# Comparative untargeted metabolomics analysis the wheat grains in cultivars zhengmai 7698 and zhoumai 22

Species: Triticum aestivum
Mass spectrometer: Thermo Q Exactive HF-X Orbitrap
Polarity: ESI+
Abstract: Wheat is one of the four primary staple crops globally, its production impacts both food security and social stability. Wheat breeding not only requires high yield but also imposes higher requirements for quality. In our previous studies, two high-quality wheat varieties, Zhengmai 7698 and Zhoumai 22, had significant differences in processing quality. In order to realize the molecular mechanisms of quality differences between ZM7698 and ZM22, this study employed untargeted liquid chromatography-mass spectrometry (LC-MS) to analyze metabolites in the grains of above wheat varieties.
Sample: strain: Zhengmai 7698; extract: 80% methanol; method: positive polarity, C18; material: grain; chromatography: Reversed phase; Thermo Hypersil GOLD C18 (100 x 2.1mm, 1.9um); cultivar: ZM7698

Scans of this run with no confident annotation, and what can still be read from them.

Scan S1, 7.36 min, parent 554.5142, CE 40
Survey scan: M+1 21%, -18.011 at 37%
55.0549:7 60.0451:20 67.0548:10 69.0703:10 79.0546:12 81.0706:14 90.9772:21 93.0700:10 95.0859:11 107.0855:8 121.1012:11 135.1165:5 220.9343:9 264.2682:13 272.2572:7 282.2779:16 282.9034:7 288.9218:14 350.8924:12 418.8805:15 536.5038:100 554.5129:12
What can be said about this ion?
Probably Cer 34:1;O3, C34H67NO4, as [M+H]+. Confidence 0.83.
Fragment ions: 554.5129: C34H68NO4+ (precursor) | 536.5038: C34H66NO3+ loss of H2O | 264.2682: C18H34N+ | 135.1165: C10H15+ | 121.1012: C9H13+ | 107.0855: C8H11+ | 95.0859: C7H11+ | 93.0700: C7H9+ | 81.0706: C6H9+ | 79.0546: C6H7+ | 69.0703: C5H9+ | 67.0548: C5H7+ | 60.0451: C2H6NO+ | 55.0549: C4H7+

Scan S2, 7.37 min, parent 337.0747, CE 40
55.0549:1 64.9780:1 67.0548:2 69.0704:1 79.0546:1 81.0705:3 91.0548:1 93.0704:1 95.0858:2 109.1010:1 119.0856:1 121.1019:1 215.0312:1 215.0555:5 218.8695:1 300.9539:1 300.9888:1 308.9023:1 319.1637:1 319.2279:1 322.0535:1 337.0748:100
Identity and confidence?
Low-mass fragments fit 121.1019 C9H13+, 119.0856 C9H11+, 109.1010 C8H13+, 95.0858 C7H11+, 93.0704 C7H9+, 91.0548 C7H7+, 81.0705 C6H9+, 79.0546 C6H7+, 69.0704 C5H9+, 67.0548 C5H7+, 55.0549 C4H7+. Tentative formulas, best first: C10H18NaO11+ 0.11. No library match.

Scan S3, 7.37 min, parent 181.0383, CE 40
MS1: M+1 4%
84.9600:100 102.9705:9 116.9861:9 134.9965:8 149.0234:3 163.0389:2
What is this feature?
Likely inorganic or metal-containing ion. Confidence 0.80.

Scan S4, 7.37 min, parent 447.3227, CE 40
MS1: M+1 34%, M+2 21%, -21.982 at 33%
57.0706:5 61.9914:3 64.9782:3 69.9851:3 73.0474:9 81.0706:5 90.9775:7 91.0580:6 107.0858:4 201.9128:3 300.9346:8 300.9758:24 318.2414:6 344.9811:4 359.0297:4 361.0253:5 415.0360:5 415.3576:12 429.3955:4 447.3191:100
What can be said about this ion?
Low-mass fragments fit 107.0858 C8H11+, 81.0706 C6H9+, 57.0706 C4H9+. Formula: undetermined. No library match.

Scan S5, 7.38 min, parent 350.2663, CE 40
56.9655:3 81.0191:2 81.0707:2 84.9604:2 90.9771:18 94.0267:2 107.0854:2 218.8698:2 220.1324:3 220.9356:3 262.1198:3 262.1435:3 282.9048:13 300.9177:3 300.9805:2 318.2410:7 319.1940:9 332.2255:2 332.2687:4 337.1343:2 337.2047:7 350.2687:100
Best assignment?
Ion formula probably C19H37NNaO3+. Another ion of the same compound would help confirm this. The spectrum may be mixed.

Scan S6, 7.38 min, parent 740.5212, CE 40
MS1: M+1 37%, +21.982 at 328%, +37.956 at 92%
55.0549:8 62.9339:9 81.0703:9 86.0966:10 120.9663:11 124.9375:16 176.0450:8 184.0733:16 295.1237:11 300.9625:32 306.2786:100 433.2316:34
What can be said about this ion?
[M+H]+ of C41H74NO8P; a weak lead is LNAPE 18:2/N-18:2, CCCCCC=CCC=CCCCCCCCC(=O)NCCOP(=O)(O)OCC(O)COC(=O)CCCCCCCC=CCC=CCCCCC or something close to it. Class: Glycerophospholipids. Confidence 0.51.
Ranked candidates for C41H74NO8P [M+H]+: LNAPE 18:2/N-18:2, CCCCCC=CCC=CCCCCCCCC(=O)NCCOP(=O)(O)OCC(O)COC(=O)CCCCCCCC=CCC=CCCCCC: 0.16 | other: 0.84
Fragment ions: 306.2786: C20H36NO+ | 184.0733: C5H15NO4P+ | 86.0966: C5H12N+ | 81.0703: C6H9+ | 55.0549: C4H7+

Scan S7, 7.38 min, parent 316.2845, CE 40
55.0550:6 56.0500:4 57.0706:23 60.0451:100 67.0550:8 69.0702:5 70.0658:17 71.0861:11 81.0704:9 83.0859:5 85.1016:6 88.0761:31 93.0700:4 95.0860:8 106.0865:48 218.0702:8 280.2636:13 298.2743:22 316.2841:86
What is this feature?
C18H38NO3+; most likely C18H37NO3 as [M+H]+. No structure assigned. Confidence 0.83. The spectrum may be mixed.
Ranked candidates for C18H37NO3 [M+H]+: 2-(hydroxymethyl)-5-tridecylpyrrolidine-3,4-diol, CCCCCCCCCCCCCC1NC(CO)C(O)C1O: 0.10 | other: 0.90
Fragment ions: 316.2841: C18H38NO3+ (precursor) | 298.2743: C18H36NO2+ loss of H2O | 280.2636: C18H34NO+ loss of 2 H2O | 106.0865: C4H12NO2+ | 95.0860: C7H11+ | 88.0761: C4H10NO+ | 85.1016: C6H13+ | 83.0859: C6H11+ | 81.0704: C6H9+ | 71.0861: C5H11+ | 70.0658: C4H8N+ | 69.0702: C5H9+ | 67.0550: C5H7+ | 60.0451: C2H6NO+ | 57.0706: C4H9+ | 55.0550: C4H7+

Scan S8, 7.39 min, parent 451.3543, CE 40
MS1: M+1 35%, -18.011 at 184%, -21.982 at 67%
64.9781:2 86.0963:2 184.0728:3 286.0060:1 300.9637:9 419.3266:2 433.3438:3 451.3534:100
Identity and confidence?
Mass differences fit H2O to 433.3438. Low-mass fragments fit 86.0963 C5H12N+. Formula: undetermined. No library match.
